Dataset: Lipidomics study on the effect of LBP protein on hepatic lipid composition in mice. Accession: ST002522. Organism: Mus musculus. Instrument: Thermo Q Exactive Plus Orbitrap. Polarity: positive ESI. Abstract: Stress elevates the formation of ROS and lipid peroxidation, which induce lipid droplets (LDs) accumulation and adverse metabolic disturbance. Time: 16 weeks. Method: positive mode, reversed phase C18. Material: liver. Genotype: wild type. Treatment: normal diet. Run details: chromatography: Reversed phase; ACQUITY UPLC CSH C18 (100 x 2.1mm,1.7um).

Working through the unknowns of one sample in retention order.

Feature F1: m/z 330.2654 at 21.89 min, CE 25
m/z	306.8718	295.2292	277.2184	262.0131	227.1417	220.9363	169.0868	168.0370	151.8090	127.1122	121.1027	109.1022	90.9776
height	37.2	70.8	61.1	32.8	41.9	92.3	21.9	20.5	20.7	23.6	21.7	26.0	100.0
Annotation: Ion formula C18H36NO4+; adduct and structure open. This scan alone may not settle the call. Much of the strong signal is not assigned to this ion. The spectrum may be mixed.

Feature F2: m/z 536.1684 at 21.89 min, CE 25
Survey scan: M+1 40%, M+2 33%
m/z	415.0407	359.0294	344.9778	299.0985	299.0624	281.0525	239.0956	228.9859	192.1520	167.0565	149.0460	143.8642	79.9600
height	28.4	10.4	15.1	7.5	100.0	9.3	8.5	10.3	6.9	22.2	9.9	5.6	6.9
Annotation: Likely siloxane background ion. Estimated probability 0.95.

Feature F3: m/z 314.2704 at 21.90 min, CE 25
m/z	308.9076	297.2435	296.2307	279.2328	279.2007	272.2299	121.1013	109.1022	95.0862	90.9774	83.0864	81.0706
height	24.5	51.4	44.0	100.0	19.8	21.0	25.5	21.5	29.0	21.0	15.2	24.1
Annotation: By mass alone: 109.1022 C8H13+, 95.0862 C7H11+, 83.0864 C6H11+, 81.0706 C6H9+. The spectrum may be mixed.

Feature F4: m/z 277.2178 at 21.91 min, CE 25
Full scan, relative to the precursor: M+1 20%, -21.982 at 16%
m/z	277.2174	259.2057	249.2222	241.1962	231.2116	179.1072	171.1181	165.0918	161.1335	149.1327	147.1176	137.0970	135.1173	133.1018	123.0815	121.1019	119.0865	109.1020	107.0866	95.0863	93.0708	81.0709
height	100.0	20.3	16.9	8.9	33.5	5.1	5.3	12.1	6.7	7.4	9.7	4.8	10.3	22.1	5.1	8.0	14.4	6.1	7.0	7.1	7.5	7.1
ion	C18H29O2+ precursor	-	-	C18H25+ (loss of 2 H2O)	-	C11H15O2+ (loss of C7H14)	-	C10H13O2+ (loss of C8H16)	C12H17+ (loss of C6H12O2)	C11H17+ (loss of C7H12O2)	C11H15+ (loss of C7H14O2)	C9H13O+ (loss of C9H16O)	C10H15+ (loss of C8H14O2)	C10H13+ (loss of C8H16O2)	C8H11O+ (loss of C10H18O)	C9H13+ (loss of C9H16O2)	C9H11+ (loss of C9H18O2)	C8H13+ (loss of C10H16O2)	C8H11+ (loss of C10H18O2)	C7H11+ (loss of C11H18O2)	C7H9+ (loss of C11H20O2)	C6H9+ (loss of C12H20O2)
Annotation: Ion formula C18H29O2+; adduct and structure open. Estimated probability 1.00.

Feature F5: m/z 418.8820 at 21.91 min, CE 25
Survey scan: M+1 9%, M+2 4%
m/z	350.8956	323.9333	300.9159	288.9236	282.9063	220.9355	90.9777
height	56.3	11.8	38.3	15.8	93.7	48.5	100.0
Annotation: Likely inorganic or metal-containing ion. Estimated probability 0.80.

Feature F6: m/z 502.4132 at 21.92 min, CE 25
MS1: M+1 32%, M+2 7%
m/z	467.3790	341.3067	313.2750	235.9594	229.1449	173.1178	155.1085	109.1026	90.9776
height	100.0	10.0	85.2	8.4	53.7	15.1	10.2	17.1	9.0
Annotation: Ion formula C28H56NO6+; adduct and structure open.

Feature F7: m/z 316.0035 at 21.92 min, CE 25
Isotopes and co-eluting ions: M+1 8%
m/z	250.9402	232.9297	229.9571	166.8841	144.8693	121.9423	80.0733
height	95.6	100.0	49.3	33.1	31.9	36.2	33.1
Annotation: Likely inorganic or metal-containing ion. Estimated probability 0.65.

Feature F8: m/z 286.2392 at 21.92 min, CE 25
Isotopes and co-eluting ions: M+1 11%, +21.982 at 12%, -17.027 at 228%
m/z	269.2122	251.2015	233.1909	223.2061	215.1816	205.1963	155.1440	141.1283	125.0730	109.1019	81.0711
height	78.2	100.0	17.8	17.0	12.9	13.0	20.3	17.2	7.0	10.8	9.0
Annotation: C16H32NO3+; most likely C16H28O3 as [M+NH4]+. No structure assigned.

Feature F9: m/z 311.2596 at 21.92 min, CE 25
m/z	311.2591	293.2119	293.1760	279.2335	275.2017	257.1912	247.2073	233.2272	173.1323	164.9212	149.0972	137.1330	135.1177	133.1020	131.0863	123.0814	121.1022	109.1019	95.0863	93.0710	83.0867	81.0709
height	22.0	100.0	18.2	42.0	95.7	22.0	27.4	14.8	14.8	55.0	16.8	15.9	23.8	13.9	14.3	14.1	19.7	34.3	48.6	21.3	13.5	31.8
ion	C19H35O3+ precursor	-	-	C18H31O2+ (loss of CH4O)	-	-	C17H27O+ (loss of C2H8O2)	-	-	-	C10H13O+ (loss of C9H22O2)	C10H17+ (loss of C9H18O3)	C10H15+ (loss of C9H20O3)	C10H13+ (loss of C9H22O3)	C10H11+ (loss of C9H24O3)	C8H11O+ (loss of C11H24O2)	C9H13+ (loss of C10H22O3)	C8H13+	C7H11+	C7H9+	C6H11+	C6H9+
Annotation: Ion formula probably C19H35O3+. The call may need more than this one scan. Estimated probability 0.82. The spectrum may be mixed.

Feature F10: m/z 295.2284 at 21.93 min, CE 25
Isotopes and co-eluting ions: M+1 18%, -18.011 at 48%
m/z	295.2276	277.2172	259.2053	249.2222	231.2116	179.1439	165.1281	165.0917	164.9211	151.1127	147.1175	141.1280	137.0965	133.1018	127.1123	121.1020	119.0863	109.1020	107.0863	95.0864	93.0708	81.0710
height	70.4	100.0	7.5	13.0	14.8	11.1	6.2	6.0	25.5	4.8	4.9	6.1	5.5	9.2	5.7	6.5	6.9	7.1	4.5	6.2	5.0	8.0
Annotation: Ion formula C18H31O3+; adduct and structure open.

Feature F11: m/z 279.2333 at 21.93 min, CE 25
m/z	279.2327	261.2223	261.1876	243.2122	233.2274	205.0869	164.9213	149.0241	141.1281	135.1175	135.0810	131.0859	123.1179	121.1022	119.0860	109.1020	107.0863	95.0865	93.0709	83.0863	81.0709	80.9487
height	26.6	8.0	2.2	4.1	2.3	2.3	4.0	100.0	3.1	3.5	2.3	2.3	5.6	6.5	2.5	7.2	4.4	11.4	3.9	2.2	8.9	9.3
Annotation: Ion formula C18H31O2+; adduct and structure open. The spectrum may be mixed.

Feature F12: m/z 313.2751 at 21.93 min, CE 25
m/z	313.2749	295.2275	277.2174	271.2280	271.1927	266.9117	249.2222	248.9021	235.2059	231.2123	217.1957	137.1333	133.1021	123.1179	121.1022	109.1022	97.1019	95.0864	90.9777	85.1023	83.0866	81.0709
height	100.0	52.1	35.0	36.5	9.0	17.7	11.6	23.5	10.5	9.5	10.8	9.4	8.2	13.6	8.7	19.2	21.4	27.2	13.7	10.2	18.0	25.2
ion	C19H37O3+ precursor	-	-	C16H31O3+ (loss of C3H6)	-	-	-	-	-	C17H27+ (loss of C2H10O3)	-	C10H17+ (loss of C9H20O3)	C10H13+ (loss of C9H24O3)	C9H15+ (loss of C10H22O3)	C9H13+ (loss of C10H24O3)	C8H13+	C7H13+	C7H11+	-	C6H13+	C6H11+	C6H9+
Annotation: Ion formula C19H37O3+; adduct and structure open. May be an in-source fragment. Estimated probability 0.99. The spectrum may be mixed.

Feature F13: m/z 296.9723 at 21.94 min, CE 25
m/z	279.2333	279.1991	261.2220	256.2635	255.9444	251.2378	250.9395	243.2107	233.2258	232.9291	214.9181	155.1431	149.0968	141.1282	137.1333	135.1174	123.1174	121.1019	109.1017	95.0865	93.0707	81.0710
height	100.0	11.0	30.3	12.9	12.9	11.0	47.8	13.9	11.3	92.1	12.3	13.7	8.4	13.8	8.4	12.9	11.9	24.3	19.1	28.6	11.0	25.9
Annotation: By mass alone: 95.0865 C7H11+, 93.0707 C7H9+, 81.0710 C6H9+. The spectrum may be mixed.

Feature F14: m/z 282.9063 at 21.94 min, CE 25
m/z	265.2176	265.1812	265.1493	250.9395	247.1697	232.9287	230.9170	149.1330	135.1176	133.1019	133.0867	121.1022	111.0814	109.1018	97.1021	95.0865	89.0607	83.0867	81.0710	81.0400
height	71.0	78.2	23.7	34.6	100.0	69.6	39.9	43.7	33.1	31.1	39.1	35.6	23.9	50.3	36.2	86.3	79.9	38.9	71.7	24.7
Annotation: By mass alone: 81.0710 C6H9+. The spectrum may be mixed.

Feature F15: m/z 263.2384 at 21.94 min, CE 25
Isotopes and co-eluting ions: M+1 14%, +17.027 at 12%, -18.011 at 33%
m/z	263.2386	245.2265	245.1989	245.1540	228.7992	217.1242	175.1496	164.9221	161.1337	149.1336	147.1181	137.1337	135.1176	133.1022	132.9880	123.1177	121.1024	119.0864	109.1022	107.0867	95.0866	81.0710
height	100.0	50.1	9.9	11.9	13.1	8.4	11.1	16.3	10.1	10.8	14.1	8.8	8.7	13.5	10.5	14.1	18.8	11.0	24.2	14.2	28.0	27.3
ion	C18H31O+ precursor	-	-	-	-	-	C13H19+ (loss of C5H12O)	-	C12H17+ (loss of C6H14O)	C11H17+ (loss of C7H14O)	C11H15+ (loss of C7H16O)	C10H17+ (loss of C8H14O)	C10H15+ (loss of C8H16O)	C10H13+ (loss of C8H18O)	-	C9H15+ (loss of C9H16O)	C9H13+ (loss of C9H18O)	C9H11+ (loss of C9H20O)	C8H13+ (loss of C10H18O)	C8H11+ (loss of C10H20O)	C7H11+ (loss of C11H20O)	C6H9+ (loss of C12H22O)
Annotation: Ion formula C18H31O+; adduct and structure open. Likely class: Fatty Acyls. Estimated probability 1.00.
